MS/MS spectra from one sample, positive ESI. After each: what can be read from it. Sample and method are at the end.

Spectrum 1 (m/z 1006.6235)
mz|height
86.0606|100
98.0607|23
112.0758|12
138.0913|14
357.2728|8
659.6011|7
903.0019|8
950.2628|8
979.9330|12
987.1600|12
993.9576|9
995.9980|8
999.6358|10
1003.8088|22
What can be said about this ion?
Fragments with one fitting formula: 138.0913 C8H12NO+, 112.0758 C6H10NO+, 98.0607 C5H8NO+, 86.0606 C4H8NO+. No confident formula. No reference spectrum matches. tR 1.6 min.

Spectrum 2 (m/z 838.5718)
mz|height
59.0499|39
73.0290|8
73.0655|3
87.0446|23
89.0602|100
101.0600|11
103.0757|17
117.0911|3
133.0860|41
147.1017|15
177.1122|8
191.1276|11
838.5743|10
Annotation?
Fragments with one fitting formula: 147.1017 C7H15O3+, 133.0860 C6H13O3+, 103.0757 C5H11O2+, 101.0600 C5H9O2+, 89.0602 C4H9O2+, 87.0446 C4H7O2+, 73.0290 C3H5O2+. Possible markers: 133.0860 (polyethylene glycol unit), 89.0602 (polyethylene glycol unit). No confident formula. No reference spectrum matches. tR 1.8 min.

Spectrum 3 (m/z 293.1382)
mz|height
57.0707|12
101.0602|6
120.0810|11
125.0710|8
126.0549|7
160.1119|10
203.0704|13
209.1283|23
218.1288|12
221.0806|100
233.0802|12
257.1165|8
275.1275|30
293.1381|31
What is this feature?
Precursor loses H2O to 275.1275. Fragments with one fitting formula: 126.0549 C6H8NO2+, 125.0710 C6H9N2O+, 120.0810 C8H10N+, 101.0602 C5H9O2+. No confident formula. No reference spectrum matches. tR 1.9 min.

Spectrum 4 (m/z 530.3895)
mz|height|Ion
57.0706|19|C4H9+
58.0660|10|
59.0499|39|C3H7O+
87.0445|12|C4H7O2+
87.0809|8|C5H11O+
89.0602|100|C4H9O2+
101.0964|24|C6H13O+
103.0756|14|C5H11O2+
133.0858|25|C6H13O3+
145.1221|24|C8H17O2+
147.1015|10|C7H15O3+
156.1381|16|C9H18NO+
159.1375|8|C9H19O2+
177.1116|9|
What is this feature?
Ion C25H56NO10+, likely [M+NH4]+ of C25H52O10; structure open. Class: Organooxygen compounds. tR 2.1 min.

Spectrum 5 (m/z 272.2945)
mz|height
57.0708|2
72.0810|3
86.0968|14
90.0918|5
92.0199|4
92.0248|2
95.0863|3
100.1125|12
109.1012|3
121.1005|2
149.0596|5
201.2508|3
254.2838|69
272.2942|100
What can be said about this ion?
Ion C17H38NO+, likely [M+H]+ of C17H37NO; structure open. tR 2.5 min.

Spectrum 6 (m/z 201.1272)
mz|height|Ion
79.0545|4|C6H7+
92.0206|4|
98.9758|8|
107.0492|4|C7H7O+ (C7H10 lost)
114.0549|3|
117.0699|2|
144.0564|4|
145.0644|31|C10H9O+ (C4H8 lost)
145.1010|5|C11H13+ (C3H4O lost)
155.0850|2|
158.0723|4|
173.0705|4|
173.0956|59|C12H13O+ (C2H4 lost)
201.1269|100|precursor
Annotation?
Composition C14H17O+; not identified further. This scan alone may not settle the call. tR 2.9 min.
Possible structures for C14H18O2 [M+H-H2O]+ (probability): 3-(4-ethoxyphenyl)cyclohex-2-en-1-ol, CCOc1ccc(C2=CC(O)CCC2)cc1: 12%; 6-(4-ethoxyphenyl)bicyclo[3.1.0]hexan-6-ol, CCOc1ccc(C2(O)C3CCCC32)cc1: 4%; 3-(3-ethoxyphenyl)cyclohex-2-en-1-ol, CCOc1cccc(C2=CC(O)CCC2)c1: 4%; cyclopenten-1-yl-(4-ethoxyphenyl)methanol, CCOc1ccc(C(O)C2=CCCC2)cc1: 3%; none of these: 77%

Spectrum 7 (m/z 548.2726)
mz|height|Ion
86.0970|24|C5H12N+
100.1124|86|C6H14N+
104.1074|53|C5H14NO+
105.1106|21|
117.0101|21|
119.0858|34|C9H11+
120.9663|19|
184.0728|49|C9H12O4+•
185.0768|27|
186.0779|29|
449.1843|25|
487.2207|32|
505.2318|92|
548.2739|100|precursor
What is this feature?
Ion formula probably C27H44NNaO7P+. tR 3.1 min.

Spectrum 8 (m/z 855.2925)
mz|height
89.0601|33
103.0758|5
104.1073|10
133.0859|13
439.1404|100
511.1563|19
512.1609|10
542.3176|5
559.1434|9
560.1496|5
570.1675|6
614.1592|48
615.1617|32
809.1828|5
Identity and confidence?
Fragments with one fitting formula: 133.0859 C6H13O3+, 104.1073 C5H14NO+, 89.0601 C4H9O2+. Possible markers: 89.0601 (polyethylene glycol unit). No confident formula. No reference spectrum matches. tR 3.2 min.

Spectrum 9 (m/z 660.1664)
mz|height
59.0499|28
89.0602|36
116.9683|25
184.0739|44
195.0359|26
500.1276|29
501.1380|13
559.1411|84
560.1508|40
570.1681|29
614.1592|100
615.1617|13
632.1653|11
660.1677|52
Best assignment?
Fragments with one fitting formula: 89.0602 C4H9O2+. Possible markers: 89.0602 (polyethylene glycol unit). No confident formula. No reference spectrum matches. tR 3.6 min.

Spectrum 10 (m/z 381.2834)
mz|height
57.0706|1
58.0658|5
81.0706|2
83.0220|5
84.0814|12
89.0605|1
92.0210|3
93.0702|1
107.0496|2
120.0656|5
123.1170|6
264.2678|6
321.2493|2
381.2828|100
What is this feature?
Fragments with one fitting formula: 123.1170 C9H15+, 120.0656 C4H10NO3+, 107.0496 C7H7O+, 93.0702 C7H9+, 89.0605 C4H9O2+, 84.0814 C5H10N+, 81.0706 C6H9+, 58.0658 C3H8N+. Possible markers: 84.0814 (lysine or pipecolate immonium). No confident formula. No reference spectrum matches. tR 3.7 min.

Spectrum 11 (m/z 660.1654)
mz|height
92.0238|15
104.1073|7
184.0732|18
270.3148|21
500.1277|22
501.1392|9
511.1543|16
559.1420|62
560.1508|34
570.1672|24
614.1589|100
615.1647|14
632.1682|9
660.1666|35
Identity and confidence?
Fragments with one fitting formula: 104.1073 C5H14NO+. No confident formula. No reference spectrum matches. tR 4.1 min.

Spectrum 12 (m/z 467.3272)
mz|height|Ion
59.0611|16|C2H7N2+
67.0549|15|C5H7+
71.0861|15|C5H11+
81.0704|17|C6H9+
95.0858|14|C7H11+
99.0444|98|C5H7O2+
146.0600|18|C9H8NO+
159.0914|33|C10H11N2+
188.0705|100|C11H10NO2+
205.0965|38|
403.3558|48|
431.3529|39|
449.3656|22|
467.3278|14|precursor
What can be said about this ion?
A weak lead: FA 18:2 amide of tryptophan, C29H42N2O3, [M+H]+. tR 4.5 min.

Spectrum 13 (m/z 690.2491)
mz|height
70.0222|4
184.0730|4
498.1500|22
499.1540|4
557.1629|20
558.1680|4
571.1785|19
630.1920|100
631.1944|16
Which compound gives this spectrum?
Candidate ion formulas, none certain: C44H36NO7+ (score 0.16, explains 81%). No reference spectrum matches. tR 4.7 min.

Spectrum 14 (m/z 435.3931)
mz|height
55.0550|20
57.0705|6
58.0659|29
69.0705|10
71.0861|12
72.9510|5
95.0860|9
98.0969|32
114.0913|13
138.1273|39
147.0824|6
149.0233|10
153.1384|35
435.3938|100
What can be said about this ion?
Fragments with one fitting formula: 149.0233 C8H5O3+, 114.0913 C6H12NO+, 98.0969 C6H12N+, 95.0860 C7H11+, 71.0861 C5H11+, 69.0705 C5H9+, 57.0705 C4H9+. Possible markers: 149.0233 (phthalate). No confident formula. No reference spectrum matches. tR 4.9 min.

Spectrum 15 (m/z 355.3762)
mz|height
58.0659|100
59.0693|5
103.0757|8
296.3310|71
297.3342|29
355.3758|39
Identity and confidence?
Ion C23H48NO+, likely [M+H]+ of C23H47NO; structure open. What was isolated is the M+1 isotope of that ion. tR 5.1 min.

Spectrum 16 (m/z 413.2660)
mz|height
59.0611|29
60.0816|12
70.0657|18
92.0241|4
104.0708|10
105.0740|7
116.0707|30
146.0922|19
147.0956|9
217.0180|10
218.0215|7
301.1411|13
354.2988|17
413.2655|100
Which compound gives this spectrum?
Fragments with one fitting formula: 116.0707 C5H10NO2+, 104.0708 C4H10NO2+, 92.0241 C4H2N3+, 70.0657 C4H8N+. Possible markers: 70.0657 (proline immonium). No confident formula. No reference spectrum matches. tR 5.2 min.

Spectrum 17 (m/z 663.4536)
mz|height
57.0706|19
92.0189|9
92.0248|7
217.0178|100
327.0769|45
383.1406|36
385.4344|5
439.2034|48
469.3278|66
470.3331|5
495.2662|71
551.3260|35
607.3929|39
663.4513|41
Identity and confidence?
Ion formula probably C42H64O4P+. The call may need more than this one scan. tR 8.1 min.

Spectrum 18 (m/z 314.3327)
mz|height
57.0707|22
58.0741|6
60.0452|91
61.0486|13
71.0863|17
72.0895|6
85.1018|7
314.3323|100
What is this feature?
Fragments with one fitting formula: 85.1018 C6H13+, 71.0863 C5H11+. No confident formula. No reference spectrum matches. tR 9.0 min.

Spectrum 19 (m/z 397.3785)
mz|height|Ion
57.0706|27|C4H9+
58.0658|10|C3H8N+
71.0863|23|C5H11+
85.1019|21|C6H13+
86.0604|10|C4H8NO+
88.1124|17|C5H14N+
92.0180|5|
92.0239|10|
100.0759|6|C5H10NO+
114.0915|25|C6H12NO+
280.2996|10|
338.3417|91|C22H44NO+ (C2H5NO lost)
340.3934|5|
397.3788|100|precursor
What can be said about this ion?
Ion formula probably C24H49N2O2+. tR 9.3 min.

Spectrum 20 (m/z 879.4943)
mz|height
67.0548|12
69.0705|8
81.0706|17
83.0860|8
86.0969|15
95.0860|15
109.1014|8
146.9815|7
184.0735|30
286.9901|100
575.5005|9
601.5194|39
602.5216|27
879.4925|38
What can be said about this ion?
Fragments with one fitting formula: 109.1014 C8H13+, 95.0860 C7H11+, 86.0969 C5H12N+, 83.0860 C6H11+, 81.0706 C6H9+, 69.0705 C5H9+, 67.0548 C5H7+. No confident formula. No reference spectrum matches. tR 11.5 min.

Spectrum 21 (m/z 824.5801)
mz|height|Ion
86.0970|36|C5H12N+
92.0175|4|
92.0240|10|
125.0001|10|
146.9816|13|C2H5NaO4P+
184.0730|100|
641.5105|33|
642.5088|4|
765.5013|10|
824.5703|38|precursor
What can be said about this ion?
Ion formula probably C44H84NNaO9P+. Class: Glycerophospholipids. Another ion of the same compound would help confirm this. tR 11.8 min.

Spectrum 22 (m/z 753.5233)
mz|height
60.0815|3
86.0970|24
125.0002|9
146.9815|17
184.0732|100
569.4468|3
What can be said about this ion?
Ion formula probably C40H76NNaO8P+. Class: Glycerophospholipids. What was isolated is the M+1 isotope of that ion. tR 11.9 min.

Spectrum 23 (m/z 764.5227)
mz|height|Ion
67.0550|40|C5H7+
79.0550|21|C6H7+
81.0705|36|C6H9+
86.0969|27|C5H12N+
91.0547|25|C7H7+
93.0703|20|C7H9+
95.0861|33|C7H11+
105.0703|17|C8H9+
119.0856|17|C9H11+
133.1013|15|C10H13+
184.0731|98|C5H15NO4P+
337.2744|23|C21H37O3+
623.5024|100|
624.5034|14|
Best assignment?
Composition C43H75NO8P+; not identified further. Class: Glycerophospholipids. tR 12.5 min.

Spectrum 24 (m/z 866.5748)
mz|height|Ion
67.0550|17|C5H7+
69.0704|8|C5H9+
71.0861|10|C5H11+
81.0705|22|C6H9+
83.0860|9|C6H11+
85.1016|10|C6H13+
86.0968|12|
95.0860|29|C7H11+
97.1014|4|C7H13+
109.1013|13|C8H13+
124.9995|4|C2H6O4P+
184.0729|45|C5H15NO4P+
589.5181|100|
590.5196|14|
Best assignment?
Ion formula probably C44H85NO13P+. tR 12.7 min.

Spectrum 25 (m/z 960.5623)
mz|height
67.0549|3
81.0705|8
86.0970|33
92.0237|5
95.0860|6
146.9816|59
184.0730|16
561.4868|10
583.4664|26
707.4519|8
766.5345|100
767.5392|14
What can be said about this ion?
Fragments with one fitting formula: 95.0860 C7H11+, 86.0970 C5H12N+, 81.0705 C6H9+. No confident formula. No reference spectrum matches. tR 12.7 min.

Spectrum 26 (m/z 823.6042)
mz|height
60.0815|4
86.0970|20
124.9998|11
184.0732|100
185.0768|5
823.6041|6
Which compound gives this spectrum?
Ion formula probably C47H85NO8P+. tR 12.8 min.

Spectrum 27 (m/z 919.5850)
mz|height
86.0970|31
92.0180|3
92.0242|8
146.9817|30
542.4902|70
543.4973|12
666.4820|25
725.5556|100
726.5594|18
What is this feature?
Fragments with one fitting formula: 92.0242 C4H2N3+, 86.0970 C5H12N+. Possible markers: 86.0970 (leucine or isoleucine immonium). No confident formula. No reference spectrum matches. tR 13.2 min.

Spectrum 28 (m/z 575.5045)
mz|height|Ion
57.0707|24|C4H9+
67.0549|35|C5H7+
69.0707|12|C5H9+
71.0862|22|C5H11+
81.0704|42|C6H9+
83.0860|12|C6H11+
85.1016|14|C6H13+
93.0703|8|C7H9+
95.0860|43|C7H11+
109.1015|18|C8H13+
116.9681|44|
123.1169|9|C9H15+
195.0359|52|
575.5026|100|precursor
Which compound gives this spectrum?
Ion formula probably C37H67O4+. This scan alone may not settle the call. tR 14.4 min.

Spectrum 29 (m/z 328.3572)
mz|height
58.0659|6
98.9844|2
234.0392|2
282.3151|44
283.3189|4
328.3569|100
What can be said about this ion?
Composition C21H46NO+; not identified further. tR 15.0 min.

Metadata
Sample origin: Homo sapiens
MS platform: Q-Exactive MS
Study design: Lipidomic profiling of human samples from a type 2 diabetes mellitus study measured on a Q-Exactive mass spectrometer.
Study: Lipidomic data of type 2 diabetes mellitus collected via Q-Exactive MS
